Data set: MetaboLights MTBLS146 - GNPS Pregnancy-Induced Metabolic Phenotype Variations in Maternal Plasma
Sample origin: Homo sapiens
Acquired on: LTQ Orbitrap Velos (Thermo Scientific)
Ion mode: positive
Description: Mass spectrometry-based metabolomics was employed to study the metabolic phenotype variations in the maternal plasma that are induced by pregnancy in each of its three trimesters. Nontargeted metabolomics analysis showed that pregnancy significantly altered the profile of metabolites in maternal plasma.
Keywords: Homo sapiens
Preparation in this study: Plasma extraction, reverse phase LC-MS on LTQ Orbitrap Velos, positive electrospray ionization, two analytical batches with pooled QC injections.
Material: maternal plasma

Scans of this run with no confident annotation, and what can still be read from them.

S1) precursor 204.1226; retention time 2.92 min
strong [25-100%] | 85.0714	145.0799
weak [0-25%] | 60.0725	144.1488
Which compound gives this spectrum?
Tentative composition C9H18NO4+. This scan alone may not settle the call. Much of the strong signal is not assigned to this ion.

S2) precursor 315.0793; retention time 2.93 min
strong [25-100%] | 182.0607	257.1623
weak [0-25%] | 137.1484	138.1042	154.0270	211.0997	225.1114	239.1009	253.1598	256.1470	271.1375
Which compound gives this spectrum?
Tentative composition C10H16N2NaO8+. This scan alone may not settle the call. Much of the strong signal is not assigned to this ion.

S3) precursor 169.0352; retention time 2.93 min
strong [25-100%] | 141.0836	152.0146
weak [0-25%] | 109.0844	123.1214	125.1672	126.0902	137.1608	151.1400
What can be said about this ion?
Tentative composition C5H5N4O3+. This scan alone may not settle the call. Much of the strong signal is not assigned to this ion.

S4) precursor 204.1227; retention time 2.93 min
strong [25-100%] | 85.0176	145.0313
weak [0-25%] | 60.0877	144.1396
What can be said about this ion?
Tentative composition C9H18NO4+. This scan alone may not settle the call. Much of the strong signal is not assigned to this ion.

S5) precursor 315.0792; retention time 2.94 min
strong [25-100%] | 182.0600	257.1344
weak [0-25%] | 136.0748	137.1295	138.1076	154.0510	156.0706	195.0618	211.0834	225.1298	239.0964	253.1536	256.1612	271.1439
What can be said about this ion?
Tentative composition C10H16N2NaO8+. This scan alone may not settle the call. Much of the strong signal is not assigned to this ion.

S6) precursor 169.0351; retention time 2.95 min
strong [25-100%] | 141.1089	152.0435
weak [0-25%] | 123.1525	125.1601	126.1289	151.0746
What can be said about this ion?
Tentative composition C5H5N4O3+. This scan alone may not settle the call. Much of the strong signal is not assigned to this ion.

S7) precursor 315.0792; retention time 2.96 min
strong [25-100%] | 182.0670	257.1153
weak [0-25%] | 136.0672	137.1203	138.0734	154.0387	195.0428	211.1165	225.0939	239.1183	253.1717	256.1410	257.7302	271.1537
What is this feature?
Tentative composition C10H16N2NaO8+. This scan alone may not settle the call. Much of the strong signal is not assigned to this ion.

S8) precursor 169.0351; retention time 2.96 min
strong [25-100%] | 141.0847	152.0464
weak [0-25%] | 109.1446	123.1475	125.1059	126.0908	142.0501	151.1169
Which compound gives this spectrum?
Tentative composition C5H5N4O3+. This scan alone may not settle the call. Much of the strong signal is not assigned to this ion.

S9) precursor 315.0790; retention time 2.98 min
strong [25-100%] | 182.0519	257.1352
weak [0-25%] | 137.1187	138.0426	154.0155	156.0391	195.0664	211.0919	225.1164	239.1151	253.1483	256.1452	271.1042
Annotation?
Tentative composition C10H16N2NaO8+. This scan alone may not settle the call. Much of the strong signal is not assigned to this ion.

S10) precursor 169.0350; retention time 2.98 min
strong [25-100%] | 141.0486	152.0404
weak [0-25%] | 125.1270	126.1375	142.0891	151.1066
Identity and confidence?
Tentative composition C5H5N4O3+. This scan alone may not settle the call. Much of the strong signal is not assigned to this ion.

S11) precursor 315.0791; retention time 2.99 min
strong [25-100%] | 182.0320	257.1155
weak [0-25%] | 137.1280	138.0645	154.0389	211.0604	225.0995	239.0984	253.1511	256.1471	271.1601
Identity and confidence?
Tentative composition C10H16N2NaO8+. This scan alone may not settle the call. Much of the strong signal is not assigned to this ion.

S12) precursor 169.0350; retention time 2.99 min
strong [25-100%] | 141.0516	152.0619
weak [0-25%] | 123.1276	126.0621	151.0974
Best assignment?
Tentative composition C5H5N4O3+. This scan alone may not settle the call. Much of the strong signal is not assigned to this ion.

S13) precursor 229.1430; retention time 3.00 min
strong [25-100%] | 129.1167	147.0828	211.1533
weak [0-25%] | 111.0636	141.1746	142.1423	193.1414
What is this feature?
Composition C12H21O4+; not identified further. This scan alone may not settle the call. Much of the strong signal is not assigned to this ion.

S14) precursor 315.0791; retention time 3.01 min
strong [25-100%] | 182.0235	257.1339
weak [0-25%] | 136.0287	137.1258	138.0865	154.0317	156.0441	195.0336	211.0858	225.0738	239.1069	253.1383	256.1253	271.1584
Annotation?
Tentative composition C10H16N2NaO8+. This scan alone may not settle the call. Much of the strong signal is not assigned to this ion.

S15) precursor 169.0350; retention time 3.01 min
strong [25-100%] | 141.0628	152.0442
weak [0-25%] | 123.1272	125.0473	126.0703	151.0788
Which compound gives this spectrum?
Tentative composition C5H5N4O3+. This scan alone may not settle the call. Much of the strong signal is not assigned to this ion.

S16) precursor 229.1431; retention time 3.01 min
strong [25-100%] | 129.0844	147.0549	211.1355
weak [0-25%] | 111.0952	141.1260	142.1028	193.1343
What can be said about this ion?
Likely formula C12H20O4 ([M+H]+, ion C12H21O4+). Much of the strong signal is not assigned to this ion.

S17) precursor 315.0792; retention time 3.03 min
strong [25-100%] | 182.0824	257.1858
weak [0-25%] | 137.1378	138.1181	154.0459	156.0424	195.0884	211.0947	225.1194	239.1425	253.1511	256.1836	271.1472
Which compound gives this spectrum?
Tentative composition C10H16N2NaO8+. This scan alone may not settle the call. Much of the strong signal is not assigned to this ion.

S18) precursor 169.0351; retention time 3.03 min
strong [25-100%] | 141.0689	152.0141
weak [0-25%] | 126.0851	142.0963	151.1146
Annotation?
Tentative composition C5H5N4O3+. This scan alone may not settle the call. Much of the strong signal is not assigned to this ion.

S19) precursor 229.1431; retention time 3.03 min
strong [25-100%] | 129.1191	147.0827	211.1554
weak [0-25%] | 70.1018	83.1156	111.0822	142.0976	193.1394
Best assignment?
Tentative composition C12H21O4+. This scan alone may not settle the call. Much of the strong signal is not assigned to this ion.

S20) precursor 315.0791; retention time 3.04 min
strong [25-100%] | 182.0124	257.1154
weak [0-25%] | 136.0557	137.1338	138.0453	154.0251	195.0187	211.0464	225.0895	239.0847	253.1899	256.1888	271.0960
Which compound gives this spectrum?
Tentative composition C10H16N2NaO8+. This scan alone may not settle the call. Much of the strong signal is not assigned to this ion.

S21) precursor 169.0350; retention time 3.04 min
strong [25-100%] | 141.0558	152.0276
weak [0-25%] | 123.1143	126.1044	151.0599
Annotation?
Tentative composition C5H5N4O3+. This scan alone may not settle the call. Much of the strong signal is not assigned to this ion.

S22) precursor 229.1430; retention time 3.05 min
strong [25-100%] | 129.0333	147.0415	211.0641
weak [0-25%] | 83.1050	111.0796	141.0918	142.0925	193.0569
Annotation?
Tentative composition C12H21O4+. This scan alone may not settle the call. Much of the strong signal is not assigned to this ion.

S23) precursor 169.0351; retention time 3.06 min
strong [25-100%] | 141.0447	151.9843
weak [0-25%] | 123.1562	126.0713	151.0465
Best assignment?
Tentative composition C5H5N4O3+. Much of the strong signal is not assigned to this ion.

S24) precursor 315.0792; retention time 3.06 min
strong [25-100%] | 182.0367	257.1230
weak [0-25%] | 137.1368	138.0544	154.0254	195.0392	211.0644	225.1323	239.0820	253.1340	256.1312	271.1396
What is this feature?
Tentative composition C10H16N2NaO8+. This scan alone may not settle the call. Much of the strong signal is not assigned to this ion.

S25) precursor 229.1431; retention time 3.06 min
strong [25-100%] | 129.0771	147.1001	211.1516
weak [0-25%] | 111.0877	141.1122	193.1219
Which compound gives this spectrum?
Neutral losses: 2 H2O to 193.1219. Tentative composition C12H21O4+. This scan alone may not settle the call. Much of the strong signal is not assigned to this ion.

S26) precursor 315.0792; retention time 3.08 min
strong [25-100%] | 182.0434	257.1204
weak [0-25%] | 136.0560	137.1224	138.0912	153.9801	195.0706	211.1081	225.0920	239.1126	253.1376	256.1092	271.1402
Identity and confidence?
Tentative composition C10H16N2NaO8+. This scan alone may not settle the call. Much of the strong signal is not assigned to this ion.

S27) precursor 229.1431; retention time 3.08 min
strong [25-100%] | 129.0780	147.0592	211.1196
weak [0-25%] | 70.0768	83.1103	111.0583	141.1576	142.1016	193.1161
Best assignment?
Tentative composition C12H21O4+. This scan alone may not settle the call. Much of the strong signal is not assigned to this ion.

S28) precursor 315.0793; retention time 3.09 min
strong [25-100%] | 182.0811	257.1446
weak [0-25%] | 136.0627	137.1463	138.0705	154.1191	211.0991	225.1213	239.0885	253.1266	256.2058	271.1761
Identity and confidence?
Tentative composition C10H16N2NaO8+. This scan alone may not settle the call. Much of the strong signal is not assigned to this ion.

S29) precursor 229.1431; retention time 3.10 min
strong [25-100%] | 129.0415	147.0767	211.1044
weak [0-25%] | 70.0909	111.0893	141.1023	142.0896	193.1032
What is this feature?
Tentative composition C12H21O4+. This scan alone may not settle the call. Much of the strong signal is not assigned to this ion.
